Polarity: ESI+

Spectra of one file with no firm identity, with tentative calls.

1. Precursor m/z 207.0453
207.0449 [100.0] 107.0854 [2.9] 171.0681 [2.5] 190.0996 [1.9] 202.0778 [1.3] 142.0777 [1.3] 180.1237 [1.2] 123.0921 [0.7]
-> Mass differences fit HCl to 171.0681.

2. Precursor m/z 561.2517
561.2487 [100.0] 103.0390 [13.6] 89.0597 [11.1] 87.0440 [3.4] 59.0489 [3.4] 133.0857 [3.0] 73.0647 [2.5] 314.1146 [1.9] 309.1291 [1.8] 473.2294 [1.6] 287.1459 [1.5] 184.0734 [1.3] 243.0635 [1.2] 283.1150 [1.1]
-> Fragments with one fitting formula: 133.0857 C6H13O3+, 103.0390 C4H7O3+, 89.0597 C4H9O2+, 87.0440 C4H7O2+, 73.0647 C4H9O+, 59.0489 C3H7O+. Possible markers: 133.0857 (polyethylene glycol unit), 89.0597 (polyethylene glycol unit).

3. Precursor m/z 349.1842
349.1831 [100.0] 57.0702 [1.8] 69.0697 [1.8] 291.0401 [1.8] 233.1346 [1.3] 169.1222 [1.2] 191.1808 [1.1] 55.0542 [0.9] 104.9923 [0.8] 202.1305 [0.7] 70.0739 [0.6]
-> Ion formula probably C20H29O3S+.

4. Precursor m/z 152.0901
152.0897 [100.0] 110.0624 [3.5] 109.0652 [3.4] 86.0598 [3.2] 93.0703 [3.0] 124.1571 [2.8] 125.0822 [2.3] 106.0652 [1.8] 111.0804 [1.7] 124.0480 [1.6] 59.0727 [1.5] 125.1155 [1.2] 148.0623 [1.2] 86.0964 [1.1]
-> Fragments with one fitting formula: 86.0964 C5H12N+, 86.0598 C4H8NO+. Possible markers: 86.0964 (leucine or isoleucine immonium).

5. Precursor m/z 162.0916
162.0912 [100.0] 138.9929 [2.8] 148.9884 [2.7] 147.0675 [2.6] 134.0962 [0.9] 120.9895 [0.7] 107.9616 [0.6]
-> Ion formula probably C10H12NO+.

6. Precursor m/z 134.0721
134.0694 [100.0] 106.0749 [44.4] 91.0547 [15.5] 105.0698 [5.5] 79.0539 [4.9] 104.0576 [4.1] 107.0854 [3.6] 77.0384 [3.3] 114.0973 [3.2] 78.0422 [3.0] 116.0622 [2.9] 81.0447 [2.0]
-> Fragments with one fitting formula: 105.0698 C8H9+, 91.0547 C7H7+, 79.0539 C6H7+, 77.0384 C6H5+. Possible markers: 91.0547 (benzyl or tropylium).

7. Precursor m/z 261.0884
261.0881 [100.0] [C8H18N2NaO4S+ precursor] 157.1335 [11.6] [C8H17N2O+ (loss of HNaO3S)] 173.0829 [4.8] 72.0806 [4.6] [C4H10N+ (loss of C4H8NNaO4S)] 192.0763 [3.4] 154.0860 [3.0] [C8H12NO2+ (loss of H6NNaO2S)] 71.0859 [3.0] [C5H11+ (loss of C3H7N2NaO4S)] 139.0751 [2.8] [C8H11O2+ (loss of H7N2NaO2S)] 69.0443 [1.9] [C3H5N2+ (loss of C5H13NaO4S)]
-> Tentatively 4-(2-Hydroxyethyl)-1-piperazineethanesulfonic acid, O=S(=O)(O)CCN1CCN(CCO)CC1 (C8H18N2O4S, [M+Na]+). Confidence 0.61.
Candidates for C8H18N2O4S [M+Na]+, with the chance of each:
  4-(2-Hydroxyethyl)-1-piperazineethanesulfonic acid, O=S(=O)(O)CCN1CCN(CCO)CC1, p=0.61
  none of these, p=0.39

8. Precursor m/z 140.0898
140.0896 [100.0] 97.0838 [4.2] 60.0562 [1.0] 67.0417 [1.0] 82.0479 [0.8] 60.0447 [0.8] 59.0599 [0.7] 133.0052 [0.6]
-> Mass differences fit HNCO to 97.0838. Fragments with one fitting formula: 59.0599 C2H7N2+.

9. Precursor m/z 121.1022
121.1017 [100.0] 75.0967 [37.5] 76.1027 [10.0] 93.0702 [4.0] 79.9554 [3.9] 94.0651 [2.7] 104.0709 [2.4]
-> Mass differences fit C2H4 to 93.0702, CH2O2 to 75.0967. Fragments with one fitting formula: 93.0702 C7H9+.

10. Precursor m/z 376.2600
376.2595 [100.0] [C21H34N3O3+ precursor] 302.1867 [19.9] [C17H24N3O2+ (loss of C4H10O)] 293.1861 [12.5] [C16H25N2O3+ (loss of C5H9N)] 292.2020 [9.6] [C16H26N3O2+ (piece *Nc1cc(NC(=O)C(C)(C)C)cc(NC(=O)C(C)(C)C)c1)] 57.0699 [6.4] [C4H9+ (piece *C(C)(C)C)] 209.1282 [5.1] [C11H17N2O2+ (loss of C10H17NO)] 358.2481 [3.3] [C21H32N3O2+ (loss of H2O)] 275.1737 [1.0] 165.0372 [0.8]
-> [M+H]+ of C21H33N3O3, probably CC(C)(C)C(=O)Nc1cc(NC(=O)C(C)(C)C)cc(NC(=O)C(C)(C)C)c1. Likely class: Benzene and substituted derivatives. Confidence 0.76.
Candidates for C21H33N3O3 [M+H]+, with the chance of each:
  CC(C)(C)C(=O)Nc1cc(NC(=O)C(C)(C)C)cc(NC(=O)C(C)(C)C)c1, p=0.76
  none of these, p=0.24

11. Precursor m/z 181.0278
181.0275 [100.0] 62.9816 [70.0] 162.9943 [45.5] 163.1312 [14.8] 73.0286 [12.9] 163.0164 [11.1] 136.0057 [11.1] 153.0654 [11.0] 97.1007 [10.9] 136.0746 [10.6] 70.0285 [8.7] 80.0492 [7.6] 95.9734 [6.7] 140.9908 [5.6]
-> Mass differences fit H2O to 163.0164, CH3NO to 136.0057. Fragments with one fitting formula: 73.0286 C3H5O2+, 70.0285 C3H4NO+.

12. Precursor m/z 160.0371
116.0470 [100.0] [C6H7NNa+ (loss of CO2)] 160.0364 [45.8] [C7H7NNaO2+ precursor] 89.1077 [23.1] 145.0848 [16.2] 105.0344 [10.2] [C7H5O+ (loss of H2NNaO)] 143.0782 [9.9] 141.9750 [8.5] 60.0810 [8.0]
-> Ion formula probably C7H7NNaO2+. Confidence 0.51.
Candidates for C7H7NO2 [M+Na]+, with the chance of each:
  3-Methylpicolinic acid, Cc1cccnc1C(=O)O, p=0.27
  6-methylpyridine-2-carboxylic acid, Cc1cccc(C(=O)O)n1, p=0.07
  none of these, p=0.66

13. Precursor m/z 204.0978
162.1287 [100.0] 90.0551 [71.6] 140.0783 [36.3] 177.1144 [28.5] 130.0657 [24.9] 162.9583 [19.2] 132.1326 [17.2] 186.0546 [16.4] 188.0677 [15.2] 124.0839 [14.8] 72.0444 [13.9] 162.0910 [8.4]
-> Fragments with one fitting formula: 90.0551 C3H8NO2+, 72.0444 C3H6NO+.

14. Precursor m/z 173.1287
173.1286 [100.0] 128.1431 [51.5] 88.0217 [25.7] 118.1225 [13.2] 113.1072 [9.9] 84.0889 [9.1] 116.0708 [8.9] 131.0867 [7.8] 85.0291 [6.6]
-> Mass differences fit C2H4O2 to 113.1072. Fragments with one fitting formula: 118.1225 C6H16NO+, 116.0708 C5H10NO2+, 113.1072 C6H13N2+, 85.0291 C4H5O2+.

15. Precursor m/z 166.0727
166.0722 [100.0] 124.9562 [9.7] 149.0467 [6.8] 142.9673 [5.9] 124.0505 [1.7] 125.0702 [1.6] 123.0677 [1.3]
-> The ion is C6H8N5O+.

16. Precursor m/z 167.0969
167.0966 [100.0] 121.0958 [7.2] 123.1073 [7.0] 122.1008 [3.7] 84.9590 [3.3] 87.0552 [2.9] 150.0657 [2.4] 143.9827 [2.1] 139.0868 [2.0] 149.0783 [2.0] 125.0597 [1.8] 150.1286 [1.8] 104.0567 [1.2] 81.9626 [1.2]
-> Mass differences fit CO2 to 123.1073.

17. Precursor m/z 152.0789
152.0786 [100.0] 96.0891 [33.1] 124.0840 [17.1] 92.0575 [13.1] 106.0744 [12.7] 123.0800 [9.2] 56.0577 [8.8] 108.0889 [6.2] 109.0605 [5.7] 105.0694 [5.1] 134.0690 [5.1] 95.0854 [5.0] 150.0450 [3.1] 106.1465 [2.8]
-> Mass differences fit CO to 124.0840, CO2 to 108.0889, CH2O2 to 106.0744, C2H4O2 to 92.0575.

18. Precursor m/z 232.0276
152.0705 [100.0] [C8H10NO2+ (loss of SO3)] 110.0601 [15.8] [C6H8NO+ (loss of C2H2O4S)] 232.0274 [5.5] [C8H10NO5S+ precursor]
-> Tentatively Paracetamol sulfate, CC(=O)Nc1ccc(OS(=O)(=O)O)cc1 (C8H9NO5S, [M+H]+). Confidence 0.60.
Candidates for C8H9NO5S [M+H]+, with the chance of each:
  Paracetamol sulfate, CC(=O)Nc1ccc(OS(=O)(=O)O)cc1, p=0.60
  none of these, p=0.40

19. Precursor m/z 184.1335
184.1329 [100.0] [C10H18NO2+ precursor] 70.0651 [2.8] [C4H8N+ (loss of C6H10O2)] 67.0296 [2.5] 113.0591 [2.3] [C6H9O2+ (loss of C4H9N)] 124.1118 [2.3] [C8H14N+ (loss of C2H4O2)] 57.9424 [2.1] 138.1030 [1.9] 142.0860 [1.8] [C7H12NO2+ (loss of C3H6)] 85.9372 [1.5] 116.1431 [1.4] 100.9569 [1.0] 127.9750 [1.0] 98.9612 [1.0] 126.9669 [1.0]
-> Likely formula C10H17NO2 ([M+H]+, ion C10H18NO2+). Confidence 0.84.
Candidates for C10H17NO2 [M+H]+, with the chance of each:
  O-acetyltropine, CC(=O)OC1CC2CCC(C1)N2C, p=0.30
  none of these, p=0.70

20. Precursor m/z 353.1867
353.1865 [100.0] [C21H25N2O3+ precursor] 130.0861 [4.3] [C6H12NO2+] 105.0446 [4.2] [C6H5N2+] 97.0766 [3.5] [C5H9N2+] 59.0602 [3.5] [C2H7N2+] 95.0601 [3.4] [C5H7N2+] 247.9256 [3.2] 178.8728 [3.1] 74.0963 [2.7] [C4H12N+] 108.0441 [2.7] [C6H6NO+] 300.2066 [2.3] 79.0542 [2.3] [C6H7+] 97.1010 [2.1] [C7H13+] 54.0341 [1.4] [C3H4N+]
-> Ion formula probably C21H25N2O3+. Confidence 0.82.

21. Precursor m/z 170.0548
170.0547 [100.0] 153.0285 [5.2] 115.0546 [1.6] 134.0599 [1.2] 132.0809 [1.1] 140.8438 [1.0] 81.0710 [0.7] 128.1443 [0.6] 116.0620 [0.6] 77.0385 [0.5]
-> Mass differences fit NH3 to 153.0285.

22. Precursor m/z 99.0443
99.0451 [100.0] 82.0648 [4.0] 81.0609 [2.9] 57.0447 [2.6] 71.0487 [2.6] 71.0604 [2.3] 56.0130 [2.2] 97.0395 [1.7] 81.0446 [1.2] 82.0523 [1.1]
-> Ion formula probably C5H7O2+. This spectrum alone may not be enough to confirm it.

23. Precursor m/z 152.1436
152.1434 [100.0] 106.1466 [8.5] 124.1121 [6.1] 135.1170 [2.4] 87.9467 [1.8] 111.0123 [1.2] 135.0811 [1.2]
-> Likely formula C10H17N ([M+H]+, ion C10H18N+).

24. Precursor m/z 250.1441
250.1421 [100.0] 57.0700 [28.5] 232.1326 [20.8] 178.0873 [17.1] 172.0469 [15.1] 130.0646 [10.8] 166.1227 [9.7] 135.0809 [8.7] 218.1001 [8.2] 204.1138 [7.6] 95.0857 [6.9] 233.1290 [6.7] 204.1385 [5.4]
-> Mass differences fit H2O to 232.1326, CH2O2 to 204.1385. Fragments with one fitting formula: 166.1227 C10H16NO+, 135.0809 C9H11O+, 130.0646 C9H8N+, 95.0857 C7H11+, 57.0700 C4H9+. Possible markers: 130.0646 (indole methylene).

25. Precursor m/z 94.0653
94.0650 [100.0] [C6H8N+ precursor] 67.0415 [3.6] 53.0261 [1.9] 77.0385 [1.4] [C6H5+ (loss of NH3)] 51.0231 [1.1] [C4H3+ (loss of C2H5N)] 54.0087 [0.9] 53.9975 [0.7] 50.0152 [0.7] [C4H2+•]
-> Tentatively Aniline, Nc1ccccc1 (C6H7N, [M+H]+). Confidence 0.53.
Candidates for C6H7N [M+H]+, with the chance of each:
  Aniline, Nc1ccccc1, p=0.53
  2-Methylpyridine, Cc1ccccn1, p=0.18
  4-Methylpyridine, Cc1ccncc1, p=0.07
  none of these, p=0.22

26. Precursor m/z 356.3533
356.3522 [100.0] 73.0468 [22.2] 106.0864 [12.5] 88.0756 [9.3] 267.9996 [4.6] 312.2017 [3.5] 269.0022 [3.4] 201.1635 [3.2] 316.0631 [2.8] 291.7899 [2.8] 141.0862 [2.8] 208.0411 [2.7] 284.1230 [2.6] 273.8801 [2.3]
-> The ion is C22H46NO2+.

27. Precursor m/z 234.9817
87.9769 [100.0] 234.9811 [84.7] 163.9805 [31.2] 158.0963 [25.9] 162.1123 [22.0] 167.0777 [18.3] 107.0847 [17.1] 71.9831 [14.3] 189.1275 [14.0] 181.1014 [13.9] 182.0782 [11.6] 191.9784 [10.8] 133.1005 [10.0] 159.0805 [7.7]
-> Unassigned.

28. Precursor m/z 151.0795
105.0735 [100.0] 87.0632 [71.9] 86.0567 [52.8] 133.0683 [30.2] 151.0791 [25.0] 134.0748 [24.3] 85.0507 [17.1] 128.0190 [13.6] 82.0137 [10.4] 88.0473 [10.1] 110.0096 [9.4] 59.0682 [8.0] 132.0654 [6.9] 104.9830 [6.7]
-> Mass differences fit H2O to 133.0683, CH2O2 to 105.0735, CH2O2 + H2O to 87.0632.

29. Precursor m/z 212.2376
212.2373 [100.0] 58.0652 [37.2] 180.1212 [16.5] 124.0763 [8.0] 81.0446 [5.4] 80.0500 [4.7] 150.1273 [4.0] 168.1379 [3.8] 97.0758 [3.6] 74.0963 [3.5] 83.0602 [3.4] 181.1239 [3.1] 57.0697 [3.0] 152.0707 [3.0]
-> Ion formula probably C14H30N+.
